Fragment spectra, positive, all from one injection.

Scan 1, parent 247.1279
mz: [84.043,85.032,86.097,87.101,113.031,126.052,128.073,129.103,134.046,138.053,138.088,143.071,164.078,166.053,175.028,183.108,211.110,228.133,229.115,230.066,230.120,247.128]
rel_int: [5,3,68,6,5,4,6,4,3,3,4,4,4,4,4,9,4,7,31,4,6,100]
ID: Ion formula probably C10H19N2O5+. Likely class: Carboxylic acids and derivatives. RT = 0.6 min.
Annotated peaks: 84.043 C4H6NO+ (loss of C6H13NO4); 86.097 C5H12N+ (loss of C5H7NO5); 129.103 C6H13N2O+ (loss of C4H6O4); 247.128 C10H19N2O5+ precursor
Candidates for C10H18N2O5 [M+H]+, with the chance of each: 0.15 Leu-Asp, CC(C)CC(N)C(=O)NC(CC(=O)O)C(=O)O; 0.12 Ile-Asp, CCC(C)C(N)C(=O)NC(CC(=O)O)C(=O)O; 0.73 other

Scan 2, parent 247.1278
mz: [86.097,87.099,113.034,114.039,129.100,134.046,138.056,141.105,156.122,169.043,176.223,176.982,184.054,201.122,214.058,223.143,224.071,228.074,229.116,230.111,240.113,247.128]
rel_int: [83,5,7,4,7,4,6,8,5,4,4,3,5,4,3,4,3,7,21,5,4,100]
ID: Ion formula probably C10H19N2O5+. Likely class: Carboxylic acids and derivatives. RT = 0.6 min.
Annotated peaks: 86.097 C5H12N+ (loss of C5H7NO5); 113.034 C4H5N2O2+ (loss of C6H14O3); 201.122 C9H17N2O3+ (loss of CH2O2); 229.116 C10H17N2O4+ (loss of H2O); 247.128 C10H19N2O5+ precursor
Candidates for C10H18N2O5 [M+H]+, with the chance of each: 0.37 Leu-Asp, CC(C)CC(N)C(=O)NC(CC(=O)O)C(=O)O; 0.09 Ile-Asp, CCC(C)C(N)C(=O)NC(CC(=O)O)C(=O)O; 0.54 other

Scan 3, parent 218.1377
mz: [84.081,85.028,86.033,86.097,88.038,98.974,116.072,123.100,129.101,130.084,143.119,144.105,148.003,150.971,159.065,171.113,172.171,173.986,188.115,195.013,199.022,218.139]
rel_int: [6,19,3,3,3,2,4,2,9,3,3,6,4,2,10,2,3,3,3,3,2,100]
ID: Ion formula C10H20NO4+; adduct and structure open. RT = 0.8 min

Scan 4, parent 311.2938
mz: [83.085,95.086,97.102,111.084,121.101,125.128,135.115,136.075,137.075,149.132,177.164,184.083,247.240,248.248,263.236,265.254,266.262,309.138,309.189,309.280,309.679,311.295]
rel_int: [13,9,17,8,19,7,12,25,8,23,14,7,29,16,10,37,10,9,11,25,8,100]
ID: By mass alone: 97.102 C7H13+, 95.086 C7H11+, 83.085 C6H11+. No confident formula. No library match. RT = 0.8 min

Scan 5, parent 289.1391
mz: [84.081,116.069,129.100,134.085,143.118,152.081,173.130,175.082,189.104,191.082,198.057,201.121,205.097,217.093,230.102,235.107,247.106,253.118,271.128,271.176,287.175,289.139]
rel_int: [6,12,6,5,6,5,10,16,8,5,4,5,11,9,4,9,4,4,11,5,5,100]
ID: Ion formula probably C12H21N2O6+. RT = 0.8 min.
Annotated peaks: 84.081 C5H10N+; 143.118 C7H15N2O+ (loss of C5H6O5); 191.082 C10H11N2O2+ (loss of C2H10O4); 201.121 C9H17N2O3+ (loss of C3H4O3); 205.097 C11H13N2O2+ (loss of CH8O4); 230.102 C10H16NO5+ (loss of C2H5NO); 235.107 C12H15N2O3+ (loss of 3 H2O); 253.118 C12H17N2O4+ (loss of 2 H2O); 271.128 C12H19N2O5+ (loss of H2O); 289.139 C12H21N2O6+ precursor

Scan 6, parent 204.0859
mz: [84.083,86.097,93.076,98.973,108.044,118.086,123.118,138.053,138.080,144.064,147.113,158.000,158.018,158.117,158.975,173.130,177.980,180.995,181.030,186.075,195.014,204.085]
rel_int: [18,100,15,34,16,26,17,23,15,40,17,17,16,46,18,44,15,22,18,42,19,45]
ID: C8H14NO5+; most likely C8H13NO5 as [M+H]+. No structure assigned. RT = 0.8 min

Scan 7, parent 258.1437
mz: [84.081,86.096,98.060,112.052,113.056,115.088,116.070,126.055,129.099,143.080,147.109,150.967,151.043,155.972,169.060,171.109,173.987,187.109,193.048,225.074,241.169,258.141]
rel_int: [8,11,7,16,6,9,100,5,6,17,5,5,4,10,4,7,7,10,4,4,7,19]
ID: Ion formula probably C11H20N3O4+. Likely class: Carboxylic acids and derivatives. RT = 0.8 min.
Annotated peaks: 84.081 C5H10N+ (loss of C6H10N2O4); 86.096 C5H12N+ (loss of C6H8N2O4); 98.060 C5H8NO+ (loss of C6H12N2O3); 116.070 C5H10NO2+ (loss of C6H10N2O2); 126.055 C6H8NO2+ (loss of C5H12N2O2); 143.080 C6H11N2O2+ (loss of C5H9NO2); 169.060 C7H9N2O3+ (loss of C4H11NO); 187.109 C8H15N2O3+ (loss of C3H5NO); 258.141 C11H20N3O4+ precursor
Candidates for C11H19N3O4 [M+H]+, with the chance of each: 0.32 Ala-Ala-Pro, CC(N)C(=O)NC(C)C(=O)N1CCCC1C(=O)O; 0.68 other

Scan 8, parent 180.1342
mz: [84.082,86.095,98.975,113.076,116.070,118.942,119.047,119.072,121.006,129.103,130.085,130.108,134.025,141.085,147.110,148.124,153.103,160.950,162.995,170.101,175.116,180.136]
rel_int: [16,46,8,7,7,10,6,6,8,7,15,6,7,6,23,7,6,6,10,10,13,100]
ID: By mass alone: 86.095 C5H12N+. Possible markers: 86.095 (leucine or isoleucine immonium). No confident formula. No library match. RT = 0.8 min

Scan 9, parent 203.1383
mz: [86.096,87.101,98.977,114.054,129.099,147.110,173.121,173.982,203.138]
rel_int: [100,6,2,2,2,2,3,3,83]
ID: C9H19N2O3+; most likely C9H18N2O3 as [M+H]+. No structure assigned. A better scan would help confirm this. RT = 0.8 min.
Annotated peaks: 86.096 C5H12N+ (loss of C4H7NO3); 203.138 C9H19N2O3+ precursor

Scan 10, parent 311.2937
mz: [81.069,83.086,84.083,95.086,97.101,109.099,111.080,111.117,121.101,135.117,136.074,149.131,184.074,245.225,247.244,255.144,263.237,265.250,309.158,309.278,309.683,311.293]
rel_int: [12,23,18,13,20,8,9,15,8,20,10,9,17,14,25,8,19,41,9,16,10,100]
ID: By mass alone: 111.117 C8H15+, 97.101 C7H13+, 95.086 C7H11+, 83.086 C6H11+. No confident formula. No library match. RT = 0.8 min

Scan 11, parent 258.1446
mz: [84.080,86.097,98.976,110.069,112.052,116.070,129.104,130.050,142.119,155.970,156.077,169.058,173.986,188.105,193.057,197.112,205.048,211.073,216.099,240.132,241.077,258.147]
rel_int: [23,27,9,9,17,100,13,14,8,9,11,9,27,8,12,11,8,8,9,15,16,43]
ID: Losses from the precursor: C5H7NO3 to 129.104. Tentative formulas, best first: C11H20N3O4+ 0.66. If right, neutral C11H19N3O4, [M+H]+. If C11H20N3O4+: main product ions: 240.132 C11H18N3O3+, 156.077 C6H10N3O2+, 130.050 C5H8NO3+, 116.070 C5H10NO2+, 86.097 C5H12N+, 84.080 C5H10N+. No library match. RT = 0.9 min

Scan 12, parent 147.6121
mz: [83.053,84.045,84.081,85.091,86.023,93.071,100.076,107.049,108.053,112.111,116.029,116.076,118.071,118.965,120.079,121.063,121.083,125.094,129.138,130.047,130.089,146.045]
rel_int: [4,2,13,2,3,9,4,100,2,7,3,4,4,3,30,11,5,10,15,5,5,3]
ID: No confident formula. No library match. RT = 0.9 min

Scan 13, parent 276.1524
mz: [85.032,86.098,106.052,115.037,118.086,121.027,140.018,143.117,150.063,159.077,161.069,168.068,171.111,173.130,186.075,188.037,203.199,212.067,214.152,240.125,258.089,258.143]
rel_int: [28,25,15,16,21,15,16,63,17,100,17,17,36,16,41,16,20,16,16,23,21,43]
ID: Ion formula probably C11H22N3O5+. A better scan would help confirm this. RT = 0.9 min

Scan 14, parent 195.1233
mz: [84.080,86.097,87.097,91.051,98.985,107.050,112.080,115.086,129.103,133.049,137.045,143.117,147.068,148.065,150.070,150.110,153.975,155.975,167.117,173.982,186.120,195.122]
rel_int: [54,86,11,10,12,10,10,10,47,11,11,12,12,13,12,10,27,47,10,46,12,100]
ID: Tentative formulas, best first: C9H15N4O+ 0.73. If C9H15N4O+: main product ions: 137.045 C5H5N4O+, 129.103 C6H13N2O+, 115.086 C5H11N2O+, 107.050 C7H7O+, 86.097 C5H12N+, 84.080 C5H10N+. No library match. RT = 0.9 min

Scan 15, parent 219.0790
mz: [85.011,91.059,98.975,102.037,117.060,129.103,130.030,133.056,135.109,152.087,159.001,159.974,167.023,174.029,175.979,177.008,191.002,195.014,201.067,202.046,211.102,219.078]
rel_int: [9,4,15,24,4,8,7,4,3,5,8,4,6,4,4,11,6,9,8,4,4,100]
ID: Ion formula probably C8H15N2O3S+. The call may need more than this one scan. RT = 1.0 min

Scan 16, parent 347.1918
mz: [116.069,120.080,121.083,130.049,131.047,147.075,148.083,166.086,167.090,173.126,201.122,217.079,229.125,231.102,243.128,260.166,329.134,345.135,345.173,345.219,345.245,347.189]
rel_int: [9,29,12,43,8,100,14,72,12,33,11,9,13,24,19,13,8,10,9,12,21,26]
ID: Ion formula probably C14H27N4O6+. A better scan would help confirm this. RT = 1.2 min.
Annotated peaks: 120.080 C8H10N+; 130.049 C5H8NO3+; 147.075 C5H11N2O3+; 166.086 C9H12NO2+ (loss of C5H15N3O4); 201.122 C9H17N2O3+ (loss of C5H10N2O3); 243.128 C6H19N4O6+ (loss of C8H8); 347.189 C14H27N4O6+ precursor

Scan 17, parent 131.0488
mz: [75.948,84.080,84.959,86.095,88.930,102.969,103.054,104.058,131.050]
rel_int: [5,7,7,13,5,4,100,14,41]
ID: Losses from the precursor: CO to 103.054. By mass alone: 103.054 C8H7+, 84.080 C5H10N+. No confident formula. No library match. RT = 1.2 min

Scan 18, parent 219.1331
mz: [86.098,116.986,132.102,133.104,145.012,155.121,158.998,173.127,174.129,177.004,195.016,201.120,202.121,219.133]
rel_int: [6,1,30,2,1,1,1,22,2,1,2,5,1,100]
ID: C9H19N2O4+; most likely C9H18N2O4 as [M+H]+. No structure assigned. Likely class: Carboxylic acids and derivatives. A better scan would help confirm this. RT = 1.3 min.
Annotated peaks: 132.102 C6H14NO2+ (loss of C3H5NO2); 173.127 C8H17N2O2+ (loss of CH2O2); 219.133 C9H19N2O4+ precursor
Candidates for C9H18N2O4 [M+H]+, with the chance of each: 0.31 Serylleucine, CC(C)CC(NC(=O)C(N)CO)C(=O)O; 0.08 Ser-Ile, CCC(C)C(NC(=O)C(N)CO)C(=O)O; 0.61 other

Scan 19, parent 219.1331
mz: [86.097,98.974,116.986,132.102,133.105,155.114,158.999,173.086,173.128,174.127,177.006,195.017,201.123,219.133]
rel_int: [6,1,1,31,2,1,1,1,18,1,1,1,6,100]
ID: Tentatively Serylleucine, CC(C)CC(NC(=O)C(N)CO)C(=O)O or a related isomer (C9H18N2O4, [M+H]+). Likely class: Carboxylic acids and derivatives. RT = 1.3 min.
Annotated peaks: 86.097 C5H12N+ (loss of C4H7NO4); 132.102 C6H14NO2+ (loss of C3H5NO2); 173.128 C8H17N2O2+ (loss of CH2O2); 201.123 C9H17N2O3+ (loss of H2O); 219.133 C9H19N2O4+ precursor
Candidates for C9H18N2O4 [M+H]+, with the chance of each: 0.69 Serylleucine, CC(C)CC(NC(=O)C(N)CO)C(=O)O; 0.05 Ser-Ile, CCC(C)C(NC(=O)C(N)CO)C(=O)O; 0.26 other

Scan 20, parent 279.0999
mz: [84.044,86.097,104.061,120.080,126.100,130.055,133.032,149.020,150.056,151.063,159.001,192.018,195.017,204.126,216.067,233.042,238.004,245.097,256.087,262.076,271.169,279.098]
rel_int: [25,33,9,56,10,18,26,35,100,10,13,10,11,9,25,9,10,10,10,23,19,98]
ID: Ion formula C10H19N2O5S+; adduct and structure open. A better scan would help confirm this. RT = 1.3 min

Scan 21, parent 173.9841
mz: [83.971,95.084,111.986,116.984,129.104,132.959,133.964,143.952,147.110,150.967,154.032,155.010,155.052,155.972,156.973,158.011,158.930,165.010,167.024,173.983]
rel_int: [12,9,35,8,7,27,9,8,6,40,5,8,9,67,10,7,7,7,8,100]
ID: Reads as inorganic or metal-containing ion. RT = 1.3 min

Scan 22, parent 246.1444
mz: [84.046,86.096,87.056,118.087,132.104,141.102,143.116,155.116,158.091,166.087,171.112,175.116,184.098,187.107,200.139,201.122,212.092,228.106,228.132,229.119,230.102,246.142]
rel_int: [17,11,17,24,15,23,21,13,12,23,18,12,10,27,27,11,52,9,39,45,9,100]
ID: Ion formula C10H20N3O4+; adduct and structure open. Likely class: Carboxylic acids and derivatives. RT = 1.3 min.
Annotated peaks: 86.096 C5H12N+ (loss of C5H8N2O4); 87.056 C3H7N2O+ (loss of C7H13NO3); 118.087 C5H12NO2+ (loss of C5H8N2O2); 141.102 C7H13N2O+ (loss of C3H7NO3); 143.116 C7H15N2O+ (loss of C3H5NO3); 166.087 C9H12NO2+ (loss of CH8N2O2); 171.112 C8H15N2O2+ (loss of C2H5NO2); 184.098 C9H14NO3+ (loss of CH6N2O); 187.107 C8H15N2O3+ (loss of C2H5NO); 200.139 C9H18N3O2+ (loss of CH2O2); 201.122 C9H17N2O3+ (loss of CH3NO); 229.119 C10H17N2O4+ (loss of NH3); 246.142 C10H20N3O4+ precursor

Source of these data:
Species: Mus musculus
Acquired on: maXis
Preparation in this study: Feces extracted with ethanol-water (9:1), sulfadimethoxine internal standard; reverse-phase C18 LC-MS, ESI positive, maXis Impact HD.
Time: 6 months
Genotype: wild type
Strain: C57Bl/6
Material: feces
Health: NASH, obesity
Extract: ethanol-water (9:1)
Method: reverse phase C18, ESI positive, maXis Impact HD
Antibiotics: none
Treatment: high-fat diet
Study: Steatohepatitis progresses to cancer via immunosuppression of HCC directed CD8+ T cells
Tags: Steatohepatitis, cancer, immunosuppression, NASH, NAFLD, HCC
